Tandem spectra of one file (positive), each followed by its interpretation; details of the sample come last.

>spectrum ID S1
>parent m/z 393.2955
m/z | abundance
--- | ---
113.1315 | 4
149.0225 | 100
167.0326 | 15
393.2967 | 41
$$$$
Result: Best ion formula, uncertain: C22H42NaO4+. Retention 17.8 min.

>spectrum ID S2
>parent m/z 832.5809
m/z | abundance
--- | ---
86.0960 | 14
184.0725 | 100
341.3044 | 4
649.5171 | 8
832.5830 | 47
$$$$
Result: Probably PC 40:7, C48H82NO8P, as [M+H]+. (p = 0.87). Retention 18.6 min.
Assigned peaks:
  86.0960 C5H12N+
  184.0725 C5H15NO4P+
  649.5171 C43H69O4+
  832.5830 C48H83NO8P+ (precursor)

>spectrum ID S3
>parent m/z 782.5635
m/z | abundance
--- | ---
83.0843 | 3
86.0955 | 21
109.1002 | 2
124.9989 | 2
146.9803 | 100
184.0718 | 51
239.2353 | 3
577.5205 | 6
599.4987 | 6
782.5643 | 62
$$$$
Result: Ion C42H82NNaO8P+, likely [M+Na]+ of C42H82NO8P; structure open. (p = 0.73). Retention 19.2 min.
Assigned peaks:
  86.0955 C5H12N+
  146.9803 C2H5NaO4P+
  782.5643 C42H82NNaO8P+ (precursor)

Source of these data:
Sample origin: Mus musculus
Mass spectrometer: impact II
Preparation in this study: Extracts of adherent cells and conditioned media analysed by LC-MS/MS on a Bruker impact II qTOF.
Strain: LA-4
Material: conditioned medium
Treatment: exposed to B. thailandensis
Time: 3 h post exposure
Dataset: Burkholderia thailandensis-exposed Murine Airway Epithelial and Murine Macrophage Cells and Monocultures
